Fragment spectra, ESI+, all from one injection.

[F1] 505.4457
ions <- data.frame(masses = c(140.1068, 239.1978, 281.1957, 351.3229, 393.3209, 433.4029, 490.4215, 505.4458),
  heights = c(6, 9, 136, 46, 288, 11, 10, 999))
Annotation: Formula candidates: C29H61O6+ (74% of fragment height). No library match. RT 1780 s.

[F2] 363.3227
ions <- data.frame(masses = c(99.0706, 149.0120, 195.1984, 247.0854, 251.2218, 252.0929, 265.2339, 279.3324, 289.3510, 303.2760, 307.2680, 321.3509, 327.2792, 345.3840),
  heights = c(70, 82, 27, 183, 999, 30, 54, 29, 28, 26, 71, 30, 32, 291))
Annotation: Ion formula probably C22H44NaO2+. This ion alone may not settle the call. Much of the strong signal is not assigned to this ion. RT 1759 s.

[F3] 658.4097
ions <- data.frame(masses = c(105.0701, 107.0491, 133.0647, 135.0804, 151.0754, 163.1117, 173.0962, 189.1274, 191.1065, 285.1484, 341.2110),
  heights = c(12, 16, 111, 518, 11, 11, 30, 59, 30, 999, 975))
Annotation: C41H56NO6+; most likely C41H52O6 as [M+NH4]+. No structure assigned. RT 1774 s.
Fragment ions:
133.0647 C9H9O+
135.0804 C9H11O+
189.1274 C13H17O+
285.1484 C18H21O3+
341.2110 C22H29O3+
Structure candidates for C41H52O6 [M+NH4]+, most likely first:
0.22 CC(C)(C)c1ccc(OCC(O)COc2ccc(C(C)(C)c3ccc(OCC(O)COc4ccc(C(C)(C)C)cc4)cc3)cc2)cc1 (in silico)
0.78 none of these

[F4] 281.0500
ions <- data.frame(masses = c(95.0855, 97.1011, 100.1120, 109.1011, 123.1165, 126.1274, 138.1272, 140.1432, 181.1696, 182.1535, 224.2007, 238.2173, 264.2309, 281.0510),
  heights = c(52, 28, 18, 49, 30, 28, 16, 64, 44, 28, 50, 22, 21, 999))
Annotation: Formula: undetermined. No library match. RT 1746 s.

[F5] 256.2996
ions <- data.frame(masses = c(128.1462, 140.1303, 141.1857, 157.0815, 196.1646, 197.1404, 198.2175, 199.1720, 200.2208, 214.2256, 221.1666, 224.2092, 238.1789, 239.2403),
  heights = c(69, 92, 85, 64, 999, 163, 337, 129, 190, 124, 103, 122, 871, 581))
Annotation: Ion formula probably C17H38N+. Much of the strong signal is not assigned to this ion. RT 1772 s.

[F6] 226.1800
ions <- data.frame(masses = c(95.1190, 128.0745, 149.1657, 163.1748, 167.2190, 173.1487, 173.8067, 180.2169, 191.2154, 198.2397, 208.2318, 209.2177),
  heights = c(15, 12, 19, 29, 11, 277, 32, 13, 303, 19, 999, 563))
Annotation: The ion is C13H24NO2+. This scan alone may not settle the call. Much of the strong signal is not assigned to this ion. RT 1759 s.

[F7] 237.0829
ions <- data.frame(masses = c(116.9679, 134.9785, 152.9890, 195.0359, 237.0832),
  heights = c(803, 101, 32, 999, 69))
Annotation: Probably not a sample metabolite as such: calcium adduct ion, CaC8H21O3S+. RT 1775 s.

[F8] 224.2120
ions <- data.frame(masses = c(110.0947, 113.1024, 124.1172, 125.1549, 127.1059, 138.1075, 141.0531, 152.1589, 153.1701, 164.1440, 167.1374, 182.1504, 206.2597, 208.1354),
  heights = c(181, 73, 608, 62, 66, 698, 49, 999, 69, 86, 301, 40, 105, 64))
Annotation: The ion is C13H26N3+. This scan alone may not settle the call. Much of the strong signal is not assigned to this ion. RT 1749 s.

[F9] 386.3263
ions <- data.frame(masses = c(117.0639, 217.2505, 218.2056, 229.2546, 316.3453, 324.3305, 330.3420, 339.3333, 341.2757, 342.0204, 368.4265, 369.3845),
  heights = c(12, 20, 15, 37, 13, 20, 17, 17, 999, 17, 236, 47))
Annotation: Ion formula probably C22H44NO4+. This scan alone may not settle the call. Much of the strong signal is not assigned to this ion. RT 1769 s.

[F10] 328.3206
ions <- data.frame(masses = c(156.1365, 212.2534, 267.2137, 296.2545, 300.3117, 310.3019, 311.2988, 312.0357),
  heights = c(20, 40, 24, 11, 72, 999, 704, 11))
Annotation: Ion formula probably C20H42NO2+. This scan alone may not settle the call. Much of the strong signal is not assigned to this ion. RT 1768 s.

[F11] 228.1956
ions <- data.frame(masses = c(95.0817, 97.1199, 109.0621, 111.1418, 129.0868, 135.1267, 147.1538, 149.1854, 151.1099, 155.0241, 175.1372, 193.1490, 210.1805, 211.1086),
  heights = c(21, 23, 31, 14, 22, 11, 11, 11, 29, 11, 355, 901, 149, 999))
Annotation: Ion formula probably C13H26NO2+. This scan alone may not settle the call. Much of the strong signal is not assigned to this ion. RT 1757 s.

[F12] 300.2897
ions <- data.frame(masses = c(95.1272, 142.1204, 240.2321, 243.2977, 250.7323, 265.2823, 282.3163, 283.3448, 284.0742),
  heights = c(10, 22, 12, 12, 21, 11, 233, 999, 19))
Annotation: Ion formula probably C18H38NO2+. Much of the strong signal is not assigned to this ion. RT 1764 s.

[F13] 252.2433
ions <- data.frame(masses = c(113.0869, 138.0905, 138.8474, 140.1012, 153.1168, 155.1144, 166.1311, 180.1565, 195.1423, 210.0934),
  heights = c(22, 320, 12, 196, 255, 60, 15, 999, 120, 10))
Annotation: The ion is C15H30N3+. This scan alone may not settle the call. Much of the strong signal is not assigned to this ion. RT 1781 s.

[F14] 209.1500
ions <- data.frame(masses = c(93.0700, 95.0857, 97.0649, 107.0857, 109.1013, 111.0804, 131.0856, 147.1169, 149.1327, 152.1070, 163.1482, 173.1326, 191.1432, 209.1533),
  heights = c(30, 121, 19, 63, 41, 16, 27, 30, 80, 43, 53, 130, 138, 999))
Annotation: Formula: undetermined. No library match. RT 1764 s.

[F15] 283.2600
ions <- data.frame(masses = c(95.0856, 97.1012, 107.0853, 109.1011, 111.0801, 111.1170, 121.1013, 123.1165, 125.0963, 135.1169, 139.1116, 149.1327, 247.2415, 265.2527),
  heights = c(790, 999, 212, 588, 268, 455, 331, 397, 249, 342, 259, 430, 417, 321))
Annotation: Formula: undetermined. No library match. RT 1765 s.

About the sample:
Source: Homo sapiens
MS platform: LTQ Orbitrap Velos
Time: 0 h
Material: primary human airway epithelial cells
Method: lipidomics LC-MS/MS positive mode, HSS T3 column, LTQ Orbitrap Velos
Treatment: icMERS-CoV infection
Dataset: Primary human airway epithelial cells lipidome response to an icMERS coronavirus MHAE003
